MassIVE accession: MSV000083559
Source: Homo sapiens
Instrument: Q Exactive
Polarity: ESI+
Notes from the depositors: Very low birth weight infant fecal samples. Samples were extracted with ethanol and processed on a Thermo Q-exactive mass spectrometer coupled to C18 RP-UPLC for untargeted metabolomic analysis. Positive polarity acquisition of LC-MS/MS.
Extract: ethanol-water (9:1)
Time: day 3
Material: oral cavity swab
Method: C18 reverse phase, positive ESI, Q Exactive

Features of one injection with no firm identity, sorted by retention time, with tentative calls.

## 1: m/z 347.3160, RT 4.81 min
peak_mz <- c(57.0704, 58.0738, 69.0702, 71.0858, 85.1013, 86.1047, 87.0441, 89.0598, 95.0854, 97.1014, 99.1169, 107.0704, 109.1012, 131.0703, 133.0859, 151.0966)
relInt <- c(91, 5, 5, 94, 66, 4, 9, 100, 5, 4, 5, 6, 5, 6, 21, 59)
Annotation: Tentative composition C20H43O4+. (p = 0.70).
Annotated peaks: m/z 57.0704 C4H9+; m/z 69.0702 C5H9+; m/z 71.0858 C5H11+; m/z 85.1013 C6H13+; m/z 87.0441 C4H7O2+; m/z 95.0854 C7H11+; m/z 97.1014 C7H13+; m/z 99.1169 C7H15+; m/z 107.0704 C4H11O3+; m/z 109.1012 C8H13+; m/z 131.0703 C6H11O3+; m/z 151.0966 C6H15O4+
Candidates for C20H42O4 [M+H]+, with the chance of each: 2-[2-(2-tetradecoxyethoxy)ethoxy]ethanol, CCCCCCCCCCCCCCOCCOCCOCCO, p=43%; other, p=57%

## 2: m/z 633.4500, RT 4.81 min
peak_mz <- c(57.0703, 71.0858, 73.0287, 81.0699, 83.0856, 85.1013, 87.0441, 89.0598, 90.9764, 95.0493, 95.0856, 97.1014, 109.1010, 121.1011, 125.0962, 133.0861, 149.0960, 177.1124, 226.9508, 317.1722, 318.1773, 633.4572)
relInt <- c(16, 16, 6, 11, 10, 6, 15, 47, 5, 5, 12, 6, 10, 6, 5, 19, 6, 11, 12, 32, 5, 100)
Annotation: C32H66NaO10+; most likely C32H66O10 as [M+Na]+. No structure assigned. Likely class: Organooxygen compounds. Another ion of the same compound would help confirm this. (p = 0.83).
Annotated peaks: m/z 57.0703 C4H9+; m/z 71.0858 C5H11+; m/z 73.0287 C3H5O2+; m/z 81.0699 C6H9+; m/z 83.0856 C6H11+; m/z 85.1013 C6H13+; m/z 87.0441 C4H7O2+; m/z 89.0598 C4H9O2+; m/z 95.0493 C6H7O+; m/z 95.0856 C7H11+; m/z 97.1014 C7H13+; m/z 109.1010 C8H13+; m/z 177.1124 C8H17O4+; m/z 633.4572 C32H66NaO10+ precursor

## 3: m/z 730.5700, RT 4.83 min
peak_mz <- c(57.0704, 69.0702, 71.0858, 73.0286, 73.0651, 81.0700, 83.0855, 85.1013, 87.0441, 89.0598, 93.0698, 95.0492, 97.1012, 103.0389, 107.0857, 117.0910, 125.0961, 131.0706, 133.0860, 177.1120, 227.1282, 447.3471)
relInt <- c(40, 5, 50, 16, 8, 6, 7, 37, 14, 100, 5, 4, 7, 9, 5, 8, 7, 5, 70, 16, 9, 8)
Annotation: [M+NH4]+ of C37H76O12; a weak lead is CCCCCCCCCCCCCCCOCCOCCOCCOCCOCCOCCOCCOCCOCCOCCOCCO or something close to it. (p = 0.50).
Annotated peaks: m/z 57.0704 C4H9+; m/z 69.0702 C5H9+; m/z 71.0858 C5H11+; m/z 73.0286 C3H5O2+; m/z 73.0651 C4H9O+; m/z 81.0700 C6H9+; m/z 83.0855 C6H11+; m/z 85.1013 C6H13+; m/z 87.0441 C4H7O2+; m/z 89.0598 C4H9O2+; m/z 93.0698 C7H9+; m/z 95.0492 C6H7O+; m/z 97.1012 C7H13+; m/z 103.0389 C4H7O3+; m/z 107.0857 C8H11+; m/z 117.0910 C6H13O2+; m/z 131.0706 C6H11O3+; m/z 177.1120 C8H17O4+; m/z 227.1282 C12H19O4+
Candidates for C37H76O12 [M+NH4]+, with the chance of each: CCCCCCCCCCCCCCCOCCOCCOCCOCCOCCOCCOCCOCCOCCOCCOCCO, p=50%; other, p=50%

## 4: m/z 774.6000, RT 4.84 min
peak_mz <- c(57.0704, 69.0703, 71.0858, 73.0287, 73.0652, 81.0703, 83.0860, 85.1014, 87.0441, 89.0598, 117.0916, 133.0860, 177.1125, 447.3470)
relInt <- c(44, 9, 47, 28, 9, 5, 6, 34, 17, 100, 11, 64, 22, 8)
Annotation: C39H84NO13+; most likely C39H80O13 as [M+NH4]+. No structure assigned. (p = 0.79).
Annotated peaks: m/z 57.0704 C4H9+; m/z 69.0703 C5H9+; m/z 71.0858 C5H11+; m/z 73.0287 C3H5O2+; m/z 73.0652 C4H9O+; m/z 81.0703 C6H9+; m/z 83.0860 C6H11+; m/z 85.1014 C6H13+; m/z 87.0441 C4H7O2+; m/z 89.0598 C4H9O2+; m/z 117.0916 C6H13O2+; m/z 177.1125 C8H17O4+
Candidates for C39H80O13 [M+NH4]+, with the chance of each: CCCCCCCCCCCCCCCOCCOCCOCCOCCOCCOCCOCCOCCOCCOCCOCCOCCO, p=8%; CCCCCCCCCCCCCOCC(C)OCC(C)OCCOCCOCCOCCOCCOCCOCCOCCOCCOCCO (in silico), p=3%; CCCCCCCCCCCCOCC(C)OCC(C)OCC(C)OCCOCCOCCOCCOCCOCCOCCOCCOCCO (in silico), p=3%; other, p=86%

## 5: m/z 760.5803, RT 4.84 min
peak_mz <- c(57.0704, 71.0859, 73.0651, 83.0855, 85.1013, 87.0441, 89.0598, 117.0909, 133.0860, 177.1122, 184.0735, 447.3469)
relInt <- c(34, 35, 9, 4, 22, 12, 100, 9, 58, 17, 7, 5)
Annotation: [M+NH4]+ of C38H78O13; a weak lead is CCCCCCCCCCCCCCOCCOCCOCCOCCOCCOCCOCCOCCOCCOCCOCCOCCO or something close to it. Likely class: Organooxygen compounds. (p = 0.53).
Annotated peaks: m/z 57.0704 C4H9+; m/z 71.0859 C5H11+; m/z 73.0651 C4H9O+; m/z 83.0855 C6H11+; m/z 85.1013 C6H13+; m/z 87.0441 C4H7O2+; m/z 89.0598 C4H9O2+; m/z 117.0909 C6H13O2+; m/z 177.1122 C8H17O4+
Candidates for C38H78O13 [M+NH4]+, with the chance of each: CCCCCCCCCCCCCCOCCOCCOCCOCCOCCOCCOCCOCCOCCOCCOCCOCCO, p=53%; other, p=47%

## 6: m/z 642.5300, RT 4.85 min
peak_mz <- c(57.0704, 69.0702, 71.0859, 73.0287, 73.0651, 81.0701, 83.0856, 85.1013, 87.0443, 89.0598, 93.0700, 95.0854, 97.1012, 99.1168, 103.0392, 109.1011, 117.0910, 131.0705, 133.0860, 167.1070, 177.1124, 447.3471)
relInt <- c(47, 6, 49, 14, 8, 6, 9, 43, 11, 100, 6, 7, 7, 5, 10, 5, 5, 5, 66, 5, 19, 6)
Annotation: Tentative composition C37H72NO7+. This spectrum alone may not be enough to confirm it. (p = 0.66).
Annotated peaks: m/z 57.0704 C4H9+; m/z 69.0702 C5H9+; m/z 71.0859 C5H11+; m/z 73.0287 C3H5O2+; m/z 73.0651 C4H9O+; m/z 81.0701 C6H9+; m/z 83.0856 C6H11+; m/z 85.1013 C6H13+; m/z 87.0443 C4H7O2+; m/z 93.0700 C7H9+; m/z 95.0854 C7H11+; m/z 97.1012 C7H13+; m/z 99.1168 C7H15+; m/z 103.0392 C4H7O3+; m/z 109.1011 C8H13+; m/z 117.0910 C6H13O2+; m/z 131.0705 C6H11O3+; m/z 167.1070 C10H15O2+
Candidates for C37H68O7 [M+NH4]+, with the chance of each: CCCCCCCCCCCCC(O)C1CCC(C(O)CCCCCCC(O)CCCCCC2CC(CC(C)=O)C(=O)O2)O1, p=4%; CCCCCCC(O)CCCC(O)C1CCC(C2CCC(C(O)CCCCCCCCCCCCC3CC(C)OC3=O)O2)O1, p=3%; CCCCCCCCCCCCCCC(O)C1CCC(C(O)CCCCC(O)CCCCCC2CC(CC(C)=O)C(=O)O2)O1, p=3%; other, p=90%

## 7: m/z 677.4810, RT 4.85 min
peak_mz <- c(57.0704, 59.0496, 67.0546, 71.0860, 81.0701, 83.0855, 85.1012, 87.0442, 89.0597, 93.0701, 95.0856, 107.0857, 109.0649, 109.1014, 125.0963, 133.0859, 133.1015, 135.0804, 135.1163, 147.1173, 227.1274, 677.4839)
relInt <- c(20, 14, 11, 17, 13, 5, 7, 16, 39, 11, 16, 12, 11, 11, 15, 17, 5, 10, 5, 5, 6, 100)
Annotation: Small ions: 147.1173 C11H15+, 109.1014 C8H13+, 107.0857 C8H11+, 95.0856 C7H11+, 93.0701 C7H9+, 89.0597 C4H9O2+, 87.0442 C4H7O2+, 85.1012 C6H13+, 83.0855 C6H11+, 81.0701 C6H9+, 71.0860 C5H11+, 67.0546 C5H7+, 59.0496 C3H7O+, 57.0704 C4H9+. Commonly read as 89.0597 (polyethylene glycol unit), though other structures fit. Candidate ion formulas, none certain: C36H69O11+ (100% of fragment height).

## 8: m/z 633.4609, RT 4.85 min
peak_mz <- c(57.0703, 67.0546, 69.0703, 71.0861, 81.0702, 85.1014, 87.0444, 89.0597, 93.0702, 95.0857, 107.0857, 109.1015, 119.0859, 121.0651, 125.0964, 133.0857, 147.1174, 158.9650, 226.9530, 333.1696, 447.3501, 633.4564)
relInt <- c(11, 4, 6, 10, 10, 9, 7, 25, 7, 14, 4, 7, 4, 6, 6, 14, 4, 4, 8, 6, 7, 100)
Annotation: C32H66NaO10+; most likely C32H66O10 as [M+Na]+. No structure assigned. Likely class: Organooxygen compounds. Another ion of the same compound would help confirm this. (p = 0.88).
Annotated peaks: m/z 57.0703 C4H9+; m/z 67.0546 C5H7+; m/z 69.0703 C5H9+; m/z 71.0861 C5H11+; m/z 81.0702 C6H9+; m/z 85.1014 C6H13+; m/z 87.0444 C4H7O2+; m/z 89.0597 C4H9O2+; m/z 93.0702 C7H9+; m/z 95.0857 C7H11+; m/z 107.0857 C8H11+; m/z 109.1015 C8H13+; m/z 119.0859 C9H11+; m/z 121.0651 C8H9O+; m/z 147.1174 C11H15+; m/z 633.4564 C32H66NaO10+ precursor

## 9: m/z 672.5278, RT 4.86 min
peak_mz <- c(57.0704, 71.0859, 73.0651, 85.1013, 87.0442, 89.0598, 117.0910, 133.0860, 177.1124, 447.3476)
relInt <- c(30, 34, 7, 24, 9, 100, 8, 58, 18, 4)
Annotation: [M+NH4]+ of C34H70O11; a weak lead is CCCCCCCCCCCCCCOCCOCCOCCOCCOCCOCCOCCOCCOCCOCCO or something close to it. Likely class: Organooxygen compounds. (p = 0.59).
Annotated peaks: m/z 57.0704 C4H9+; m/z 71.0859 C5H11+; m/z 73.0651 C4H9O+; m/z 85.1013 C6H13+; m/z 87.0442 C4H7O2+; m/z 89.0598 C4H9O2+; m/z 117.0910 C6H13O2+; m/z 177.1124 C8H17O4+
Candidates for C34H70O11 [M+NH4]+, with the chance of each: CCCCCCCCCCCCCCOCCOCCOCCOCCOCCOCCOCCOCCOCCOCCO, p=59%; other, p=41%

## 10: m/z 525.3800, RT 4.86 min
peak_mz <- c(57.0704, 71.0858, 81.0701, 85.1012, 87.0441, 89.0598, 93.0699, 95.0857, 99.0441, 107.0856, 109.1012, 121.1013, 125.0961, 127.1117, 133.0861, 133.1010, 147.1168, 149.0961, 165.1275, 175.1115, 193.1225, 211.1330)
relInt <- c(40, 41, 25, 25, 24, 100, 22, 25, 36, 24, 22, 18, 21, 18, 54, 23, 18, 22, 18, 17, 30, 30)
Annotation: Tentative composition C30H53O7+. Another ion of the same compound would help confirm this. (p = 0.82).
Annotated peaks: m/z 57.0704 C4H9+; m/z 71.0858 C5H11+; m/z 81.0701 C6H9+; m/z 85.1012 C6H13+; m/z 87.0441 C4H7O2+; m/z 93.0699 C7H9+; m/z 95.0857 C7H11+; m/z 99.0441 C5H7O2+; m/z 107.0856 C8H11+; m/z 109.1012 C8H13+; m/z 127.1117 C8H15O+; m/z 147.1168 C11H15+; m/z 165.1275 C11H17O+; m/z 175.1115 C12H15O+; m/z 193.1225 C12H17O2+; m/z 211.1330 C12H19O3+

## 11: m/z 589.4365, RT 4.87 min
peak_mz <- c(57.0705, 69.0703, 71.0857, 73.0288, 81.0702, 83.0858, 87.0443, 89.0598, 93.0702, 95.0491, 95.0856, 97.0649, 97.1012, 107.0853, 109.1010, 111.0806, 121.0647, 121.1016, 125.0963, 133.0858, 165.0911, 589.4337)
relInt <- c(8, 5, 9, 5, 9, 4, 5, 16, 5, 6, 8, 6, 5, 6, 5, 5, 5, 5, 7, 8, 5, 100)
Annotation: Small ions: 97.1012 C7H13+, 95.0856 C7H11+, 93.0702 C7H9+, 89.0598 C4H9O2+, 87.0443 C4H7O2+, 83.0858 C6H11+, 81.0702 C6H9+, 73.0288 C3H5O2+, 71.0857 C5H11+, 69.0703 C5H9+, 57.0705 C4H9+. Commonly read as 89.0598 (polyethylene glycol unit), though other structures fit.

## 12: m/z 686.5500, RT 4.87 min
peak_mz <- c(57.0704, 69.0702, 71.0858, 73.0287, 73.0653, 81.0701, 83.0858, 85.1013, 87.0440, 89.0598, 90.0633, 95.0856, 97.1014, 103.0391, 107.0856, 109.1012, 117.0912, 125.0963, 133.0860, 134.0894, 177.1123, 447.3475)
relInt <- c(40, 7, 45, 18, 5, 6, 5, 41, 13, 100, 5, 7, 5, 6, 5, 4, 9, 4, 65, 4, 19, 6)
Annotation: Small ions: 103.0391 C4H7O3+, 95.0856 C7H11+, 89.0598 C4H9O2+, 87.0440 C4H7O2+, 85.1013 C6H13+, 83.0858 C6H11+, 81.0701 C6H9+, 73.0287 C3H5O2+, 71.0858 C5H11+, 69.0702 C5H9+, 57.0704 C4H9+. Commonly read as 89.0598 (polyethylene glycol unit), though other structures fit.

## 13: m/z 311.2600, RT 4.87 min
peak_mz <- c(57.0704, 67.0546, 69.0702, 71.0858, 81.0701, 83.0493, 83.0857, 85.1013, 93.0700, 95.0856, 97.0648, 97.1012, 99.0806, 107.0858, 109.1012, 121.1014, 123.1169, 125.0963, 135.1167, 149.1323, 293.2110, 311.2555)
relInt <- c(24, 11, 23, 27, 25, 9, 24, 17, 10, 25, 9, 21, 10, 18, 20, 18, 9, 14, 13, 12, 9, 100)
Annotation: Ion formula C19H35O3+; adduct and structure open. This scan alone may not settle the call. (p = 0.91).
Annotated peaks: m/z 57.0704 C4H9+; m/z 67.0546 C5H7+; m/z 69.0702 C5H9+; m/z 71.0858 C5H11+; m/z 81.0701 C6H9+; m/z 83.0493 C5H7O+; m/z 83.0857 C6H11+; m/z 85.1013 C6H13+; m/z 93.0700 C7H9+; m/z 95.0856 C7H11+; m/z 97.0648 C6H9O+; m/z 97.1012 C7H13+; m/z 99.0806 C6H11O+; m/z 107.0858 C8H11+; m/z 109.1012 C8H13+; m/z 123.1169 C9H15+; m/z 135.1167 C10H15+; m/z 149.1323 C11H17+; m/z 311.2555 C19H35O3+ precursor

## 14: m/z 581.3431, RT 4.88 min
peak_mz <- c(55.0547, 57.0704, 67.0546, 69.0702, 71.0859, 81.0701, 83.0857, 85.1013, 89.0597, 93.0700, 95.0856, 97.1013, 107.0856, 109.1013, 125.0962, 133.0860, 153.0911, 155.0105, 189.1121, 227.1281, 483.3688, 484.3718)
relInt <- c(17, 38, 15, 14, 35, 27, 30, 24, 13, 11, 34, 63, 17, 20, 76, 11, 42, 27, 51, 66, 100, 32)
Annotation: Probably PA 25:1;O2, C28H53O10P, as [M+H]+. (p = 0.85).
Annotated peaks: m/z 55.0547 C4H7+; m/z 57.0704 C4H9+; m/z 67.0546 C5H7+; m/z 69.0702 C5H9+; m/z 71.0859 C5H11+; m/z 81.0701 C6H9+; m/z 83.0857 C6H11+; m/z 85.1013 C6H13+; m/z 89.0597 C4H9O2+; m/z 93.0700 C7H9+; m/z 95.0856 C7H11+; m/z 97.1013 C7H13+; m/z 107.0856 C8H11+; m/z 109.1013 C8H13+; m/z 153.0911 C9H13O2+; m/z 155.0105 C3H8O5P+; m/z 189.1121 C9H17O4+; m/z 227.1281 C12H19O4+; m/z 483.3688 C28H51O6+

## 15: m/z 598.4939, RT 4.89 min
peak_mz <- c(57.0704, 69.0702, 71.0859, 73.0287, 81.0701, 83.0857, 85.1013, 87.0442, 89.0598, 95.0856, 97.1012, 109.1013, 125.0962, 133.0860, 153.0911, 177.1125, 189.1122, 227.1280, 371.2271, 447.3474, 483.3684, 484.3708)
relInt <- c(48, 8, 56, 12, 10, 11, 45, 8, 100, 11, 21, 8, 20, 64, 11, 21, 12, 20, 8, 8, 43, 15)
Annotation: Tentative composition C31H68NO9+. This scan alone may not settle the call. (p = 0.74).
Annotated peaks: m/z 57.0704 C4H9+; m/z 69.0702 C5H9+; m/z 71.0859 C5H11+; m/z 73.0287 C3H5O2+; m/z 81.0701 C6H9+; m/z 83.0857 C6H11+; m/z 85.1013 C6H13+; m/z 87.0442 C4H7O2+; m/z 95.0856 C7H11+; m/z 97.1012 C7H13+; m/z 109.1013 C8H13+; m/z 153.0911 C9H13O2+; m/z 189.1122 C9H17O4+; m/z 227.1280 C12H19O4+; m/z 371.2271 C16H35O9+
Candidates for C31H64O9 [M+NH4]+, with the chance of each: CCCCCCCCCCCCCCCOCCOCCOCCOCCOCCOCCOCCOCCO, p=39%; other, p=61%

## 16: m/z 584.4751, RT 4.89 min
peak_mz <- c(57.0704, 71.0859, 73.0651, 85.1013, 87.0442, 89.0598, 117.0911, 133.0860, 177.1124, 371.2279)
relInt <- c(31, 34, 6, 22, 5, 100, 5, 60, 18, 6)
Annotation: [M+NH4]+ of C30H62O9; a weak lead is CCCCCCCCCCCCCCOCCOCCOCCOCCOCCOCCOCCOCCO or something close to it. Likely class: Organooxygen compounds. (p = 0.51).
Annotated peaks: m/z 57.0704 C4H9+; m/z 71.0859 C5H11+; m/z 73.0651 C4H9O+; m/z 85.1013 C6H13+; m/z 87.0442 C4H7O2+; m/z 89.0598 C4H9O2+; m/z 117.0911 C6H13O2+; m/z 177.1124 C8H17O4+; m/z 371.2279 C16H35O9+
Candidates for C30H62O9 [M+NH4]+, with the chance of each: CCCCCCCCCCCCCCOCCOCCOCCOCCOCCOCCOCCOCCO, p=51%; other, p=49%

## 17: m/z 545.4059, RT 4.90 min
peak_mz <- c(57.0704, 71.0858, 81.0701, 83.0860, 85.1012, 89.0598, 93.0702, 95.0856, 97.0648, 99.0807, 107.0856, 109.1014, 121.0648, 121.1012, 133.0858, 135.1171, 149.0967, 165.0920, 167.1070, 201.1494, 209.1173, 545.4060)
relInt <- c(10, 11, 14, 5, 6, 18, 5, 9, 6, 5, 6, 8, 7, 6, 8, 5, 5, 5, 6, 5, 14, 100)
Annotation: Tentative composition C28H58NaO8+. Another ion of the same compound would help confirm this. (p = 0.55).
Annotated peaks: m/z 57.0704 C4H9+; m/z 71.0858 C5H11+; m/z 81.0701 C6H9+; m/z 83.0860 C6H11+; m/z 85.1012 C6H13+; m/z 93.0702 C7H9+; m/z 95.0856 C7H11+; m/z 97.0648 C6H9O+; m/z 99.0807 C6H11O+; m/z 107.0856 C8H11+; m/z 109.1014 C8H13+; m/z 121.0648 C8H9O+; m/z 135.1171 C10H15+; m/z 165.0920 C10H13O2+; m/z 167.1070 C10H15O2+; m/z 201.1494 C11H21O3+; m/z 209.1173 C12H17O3+; m/z 545.4060 C28H58NaO8+ precursor

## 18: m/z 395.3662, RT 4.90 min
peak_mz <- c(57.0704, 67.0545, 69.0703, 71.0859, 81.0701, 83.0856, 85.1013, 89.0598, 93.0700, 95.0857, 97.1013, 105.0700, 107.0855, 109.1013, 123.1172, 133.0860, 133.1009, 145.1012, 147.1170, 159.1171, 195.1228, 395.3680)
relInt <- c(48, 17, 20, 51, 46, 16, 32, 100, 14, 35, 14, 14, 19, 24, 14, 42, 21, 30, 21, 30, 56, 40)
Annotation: Tentative composition C29H47+. (p = 0.57).
Annotated peaks: m/z 57.0704 C4H9+; m/z 67.0545 C5H7+; m/z 69.0703 C5H9+; m/z 71.0859 C5H11+; m/z 81.0701 C6H9+; m/z 83.0856 C6H11+; m/z 85.1013 C6H13+; m/z 93.0700 C7H9+; m/z 95.0857 C7H11+; m/z 97.1013 C7H13+; m/z 105.0700 C8H9+; m/z 107.0855 C8H11+; m/z 109.1013 C8H13+; m/z 123.1172 C9H15+; m/z 145.1012 C11H13+; m/z 147.1170 C11H15+; m/z 159.1171 C12H15+; m/z 395.3680 C29H47+ precursor

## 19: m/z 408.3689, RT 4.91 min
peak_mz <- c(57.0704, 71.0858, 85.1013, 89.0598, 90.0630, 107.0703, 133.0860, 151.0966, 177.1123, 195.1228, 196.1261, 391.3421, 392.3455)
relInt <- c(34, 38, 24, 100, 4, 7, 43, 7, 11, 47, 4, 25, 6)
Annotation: [M+NH4]+ of C22H46O5; a weak lead is 2-[2-[2-(2-tetradecoxyethoxy)ethoxy]ethoxy]ethanol, CCCCCCCCCCCCCCOCCOCCOCCOCCO or something close to it. Likely class: Organooxygen compounds. (p = 0.69).
Annotated peaks: m/z 57.0704 C4H9+; m/z 71.0858 C5H11+; m/z 85.1013 C6H13+; m/z 107.0703 C4H11O3+; m/z 151.0966 C6H15O4+; m/z 195.1228 C8H19O5+; m/z 391.3421 C22H47O5+
Candidates for C22H46O5 [M+NH4]+, with the chance of each: 2-[2-[2-(2-tetradecoxyethoxy)ethoxy]ethoxy]ethanol, CCCCCCCCCCCCCCOCCOCCOCCOCCO, p=69%; other, p=31%

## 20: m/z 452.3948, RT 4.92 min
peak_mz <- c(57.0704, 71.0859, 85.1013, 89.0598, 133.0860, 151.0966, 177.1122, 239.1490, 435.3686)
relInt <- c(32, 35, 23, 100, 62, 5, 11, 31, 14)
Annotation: [M+NH4]+ of C24H50O6; a weak lead is CCCCCCCCCCCCCCOCCOCCOCCOCCOCCO or something close to it. Likely class: Organooxygen compounds. This scan alone may not settle the call. (p = 0.50).
Annotated peaks: m/z 57.0704 C4H9+; m/z 71.0859 C5H11+; m/z 85.1013 C6H13+; m/z 151.0966 C6H15O4+; m/z 239.1490 C10H23O6+; m/z 435.3686 C24H51O6+
Candidates for C24H50O6 [M+NH4]+, with the chance of each: CCCCCCCCCCCCCCOCCOCCOCCOCCOCCO, p=50%; other, p=50%

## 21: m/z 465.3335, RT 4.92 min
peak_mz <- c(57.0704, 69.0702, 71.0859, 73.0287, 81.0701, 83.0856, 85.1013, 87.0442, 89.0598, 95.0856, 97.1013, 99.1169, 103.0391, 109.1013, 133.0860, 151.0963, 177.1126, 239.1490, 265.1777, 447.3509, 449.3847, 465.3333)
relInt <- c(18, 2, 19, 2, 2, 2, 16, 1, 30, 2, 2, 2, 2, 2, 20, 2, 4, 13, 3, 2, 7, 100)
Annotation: Small ions: 109.1013 C8H13+, 103.0391 C4H7O3+, 99.1169 C7H15+, 97.1013 C7H13+, 95.0856 C7H11+, 89.0598 C4H9O2+, 85.1013 C6H13+, 83.0856 C6H11+, 81.0701 C6H9+, 73.0287 C3H5O2+, 71.0859 C5H11+, 69.0702 C5H9+, 57.0704 C4H9+. Commonly read as 89.0598 (polyethylene glycol unit), though other structures fit. Candidate ion formulas, none certain: C24H50O6P+ (88% of fragment height).

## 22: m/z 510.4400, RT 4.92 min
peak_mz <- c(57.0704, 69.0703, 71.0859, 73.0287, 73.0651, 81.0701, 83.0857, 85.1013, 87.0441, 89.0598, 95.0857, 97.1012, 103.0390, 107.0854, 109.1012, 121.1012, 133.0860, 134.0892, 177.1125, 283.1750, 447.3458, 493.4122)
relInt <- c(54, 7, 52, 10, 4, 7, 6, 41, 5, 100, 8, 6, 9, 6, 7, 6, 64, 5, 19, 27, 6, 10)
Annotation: [M+NH4]+ of C27H56O7; a weak lead is CCCCCCCCCCCCCCCOCCOCCOCCOCCOCCOCCO or something close to it. Likely class: Organooxygen compounds. This scan alone may not settle the call. (p = 0.52).
Annotated peaks: m/z 57.0704 C4H9+; m/z 69.0703 C5H9+; m/z 71.0859 C5H11+; m/z 73.0287 C3H5O2+; m/z 73.0651 C4H9O+; m/z 81.0701 C6H9+; m/z 83.0857 C6H11+; m/z 85.1013 C6H13+; m/z 87.0441 C4H7O2+; m/z 95.0857 C7H11+; m/z 97.1012 C7H13+; m/z 103.0390 C4H7O3+; m/z 107.0854 C8H11+; m/z 109.1012 C8H13+; m/z 283.1750 C12H27O7+; m/z 493.4122 C27H57O7+
Candidates for C27H56O7 [M+NH4]+, with the chance of each: CCCCCCCCCCCCCCCOCCOCCOCCOCCOCCOCCO, p=32%; CCCCCCCCCCCCOCCOCCOCCOCCOCCOCCOC(C)C, p=5%; other, p=63%
